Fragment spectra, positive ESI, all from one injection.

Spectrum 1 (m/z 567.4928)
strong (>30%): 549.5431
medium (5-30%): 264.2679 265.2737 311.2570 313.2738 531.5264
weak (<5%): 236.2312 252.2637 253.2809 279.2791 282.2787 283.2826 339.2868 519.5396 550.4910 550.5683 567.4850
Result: Ion formula C35H67O5+; adduct and structure open. Some main peaks are unassigned, so the spectrum may be mixed. Observed at 7.4 min.

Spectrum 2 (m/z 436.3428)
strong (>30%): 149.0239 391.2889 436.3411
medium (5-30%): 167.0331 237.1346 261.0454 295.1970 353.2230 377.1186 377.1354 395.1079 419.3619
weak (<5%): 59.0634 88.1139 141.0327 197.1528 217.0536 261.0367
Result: Ion formula probably C26H46NO4+. The call may need more than this one scan. Observed at 7.5 min.

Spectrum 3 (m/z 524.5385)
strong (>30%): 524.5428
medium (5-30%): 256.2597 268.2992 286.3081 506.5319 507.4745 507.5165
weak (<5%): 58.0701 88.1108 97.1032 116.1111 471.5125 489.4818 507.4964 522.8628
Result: Ion formula probably C34H70NO2+. The call may need more than this one scan. (p = 0.55). Observed at 7.5 min.
Assigned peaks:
- m/z 268.2992 C18H38N+
- m/z 286.3081 C18H40NO+
- m/z 506.5319 C34H68NO+ (loss of H2O)
- m/z 524.5428 C34H70NO2+ precursor

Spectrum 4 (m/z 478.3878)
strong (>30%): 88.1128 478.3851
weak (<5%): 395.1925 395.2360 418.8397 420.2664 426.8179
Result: Ion formula probably C29H52NO4+. (p = 0.67). Observed at 7.5 min.
Assigned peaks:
- m/z 88.1128 C5H14N+
- m/z 478.3851 C29H52NO4+ precursor

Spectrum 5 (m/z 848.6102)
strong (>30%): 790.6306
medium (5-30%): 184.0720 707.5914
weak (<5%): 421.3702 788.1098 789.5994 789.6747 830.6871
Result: Ion formula probably C49H87NO8P+. Observed at 7.6 min.

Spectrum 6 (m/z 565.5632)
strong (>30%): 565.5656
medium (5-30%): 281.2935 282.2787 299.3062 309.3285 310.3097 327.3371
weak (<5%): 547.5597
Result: Likely N-[2-(hexadecanoylamino)ethyl]octadecanamide, CCCCCCCCCCCCCCCCCC(=O)NCCNC(=O)CCCCCCCCCCCCCCC or a close isomer (C36H72N2O2, [M+H]+). (p = 0.73). Observed at 7.7 min.
Possible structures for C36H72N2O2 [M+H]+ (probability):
- N-[2-(hexadecanoylamino)ethyl]octadecanamide, CCCCCCCCCCCCCCCCCC(=O)NCCNC(=O)CCCCCCCCCCCCCCC, p=73%
- none of these, p=27%
Assigned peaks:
- m/z 281.2935 C18H37N2+
- m/z 282.2787 C18H36NO+
- m/z 299.3062 C18H39N2O+
- m/z 310.3097 C20H40NO+
- m/z 327.3371 C20H43N2O+
- m/z 565.5656 C36H73N2O2+ precursor

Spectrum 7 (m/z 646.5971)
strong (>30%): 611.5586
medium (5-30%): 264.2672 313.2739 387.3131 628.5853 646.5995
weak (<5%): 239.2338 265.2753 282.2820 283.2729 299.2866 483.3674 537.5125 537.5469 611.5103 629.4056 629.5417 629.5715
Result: Likely formula C38H76O6 ([M+NH4]+, ion C38H80NO6+). (p = 0.87). Observed at 7.8 min.
Possible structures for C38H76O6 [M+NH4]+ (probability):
- CCCCCCCCCCCCCCCCOCC(O)COCC(O)COC(=O)CCCCCCCCCCCCCCC (in silico), p=10%
- CCCCCCCCCCCCCCCCOCC(COCC(O)CO)OC(=O)CCCCCCCCCCCCCCC (in silico), p=4%
- none of these, p=86%
Assigned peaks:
- m/z 264.2672 C18H34N+
- m/z 313.2739 C19H37O3+
- m/z 611.5586 C38H75O5+ (loss of H2O + NH3)
- m/z 628.5853 C38H78NO5+ (loss of H2O)
- m/z 646.5995 C38H80NO6+ precursor

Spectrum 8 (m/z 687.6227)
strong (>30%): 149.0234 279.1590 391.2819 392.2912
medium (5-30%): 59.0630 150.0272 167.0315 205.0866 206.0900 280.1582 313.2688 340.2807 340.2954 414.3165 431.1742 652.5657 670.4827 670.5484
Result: Ion formula probably C40H83N2O6+. This ion alone may not settle the call. (p = 0.89). Observed at 7.8 min.
Assigned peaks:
- m/z 149.0234 C8H5O3+
- m/z 205.0866 C12H13O3+
- m/z 279.1590 C16H23O4+
- m/z 391.2819 C19H39N2O6+

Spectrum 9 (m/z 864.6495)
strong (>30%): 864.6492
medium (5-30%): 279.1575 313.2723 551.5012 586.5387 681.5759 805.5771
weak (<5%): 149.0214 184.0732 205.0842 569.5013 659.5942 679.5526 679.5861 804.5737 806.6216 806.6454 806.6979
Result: Ion formula probably C50H91NO8P+. (p = 0.70). Observed at 7.8 min.
Assigned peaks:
- m/z 184.0732 C5H15NO4P+
- m/z 205.0842 C12H13O3+
- m/z 279.1575 C16H23O4+
- m/z 313.2723 C19H37O3+
- m/z 551.5012 C35H67O4+
- m/z 586.5387 C35H72NO5+
- m/z 659.5942 C43H79O4+
- m/z 805.5771 C47H82O8P+ (loss of C3H9N)
- m/z 864.6492 C50H91NO8P+ precursor

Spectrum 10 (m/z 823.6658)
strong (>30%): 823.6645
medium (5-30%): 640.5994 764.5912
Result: Lipid SM 41:1;O2 (C46H93N2O6P, [M+Na]+); chains and positions are not fixed. (p = 0.95). Observed at 7.9 min.
Assigned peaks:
- m/z 764.5912 C43H84NNaO6P+ (loss of C3H9N)
- m/z 823.6645 C46H93N2NaO6P+ precursor

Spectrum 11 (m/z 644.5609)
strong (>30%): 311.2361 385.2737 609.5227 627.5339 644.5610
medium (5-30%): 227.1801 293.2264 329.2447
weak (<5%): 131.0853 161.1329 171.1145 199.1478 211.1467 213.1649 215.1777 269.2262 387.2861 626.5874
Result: Ion formula probably C41H74NO4+. Observed at 7.9 min.
Assigned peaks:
- m/z 227.1801 C17H23+
- m/z 269.2262 C20H29+
- m/z 293.2264 C22H29+
- m/z 311.2361 C22H31O+
- m/z 329.2447 C22H33O2+
- m/z 609.5227 C41H69O3+ (loss of H2O + NH3)
- m/z 627.5339 C41H71O4+ (loss of NH3)
- m/z 644.5610 C41H74NO4+ precursor

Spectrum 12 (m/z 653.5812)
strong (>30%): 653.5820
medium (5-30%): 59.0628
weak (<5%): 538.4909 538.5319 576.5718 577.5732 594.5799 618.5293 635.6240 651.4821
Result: Ion formula C39H77N2O5+; adduct and structure open. This ion alone may not settle the call. Observed at 7.9 min.

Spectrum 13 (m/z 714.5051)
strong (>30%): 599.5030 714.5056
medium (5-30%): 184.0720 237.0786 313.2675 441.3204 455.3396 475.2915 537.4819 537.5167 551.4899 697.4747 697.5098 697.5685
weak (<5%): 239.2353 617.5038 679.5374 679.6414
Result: Ion formula probably C39H73NO8P+. (p = 0.76). Observed at 7.9 min.
Assigned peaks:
- m/z 184.0720 C5H15NO4P+
- m/z 237.0786 C15H11NO2+•
- m/z 239.2353 C16H31O+
- m/z 697.4747 C39H70O8P+ (loss of NH3)
- m/z 714.5056 C39H73NO8P+ precursor

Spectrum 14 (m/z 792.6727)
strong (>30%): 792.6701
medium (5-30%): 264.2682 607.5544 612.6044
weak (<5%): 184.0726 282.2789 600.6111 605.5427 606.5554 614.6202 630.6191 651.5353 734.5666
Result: Likely formula C48H91NO8 ([M+H-H2O]+, ion C48H90NO7+). (p = 0.86). Observed at 7.9 min.
Assigned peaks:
- m/z 264.2682 C18H34N+
- m/z 282.2789 C18H36NO+
- m/z 612.6044 C42H78NO+ (loss of C6H12O6)
- m/z 614.6202 C42H80NO+ (loss of C6H10O6)
- m/z 630.6191 C42H80NO2+ (loss of C6H10O5)
- m/z 792.6701 C48H90NO7+ precursor

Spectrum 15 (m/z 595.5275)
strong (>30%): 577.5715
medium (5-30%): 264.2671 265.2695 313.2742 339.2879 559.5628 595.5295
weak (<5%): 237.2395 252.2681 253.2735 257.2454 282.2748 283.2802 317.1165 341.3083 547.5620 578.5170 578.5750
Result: Ion formula probably C37H71O5+. Some main peaks are unassigned, so the spectrum may be mixed. Observed at 7.9 min.

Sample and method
Organism or sample type: Mus musculus
Method: QTOF positive mode
Treatment: BSA (control)
Genotype: RAGE knockout
Material: macrophages
Dataset: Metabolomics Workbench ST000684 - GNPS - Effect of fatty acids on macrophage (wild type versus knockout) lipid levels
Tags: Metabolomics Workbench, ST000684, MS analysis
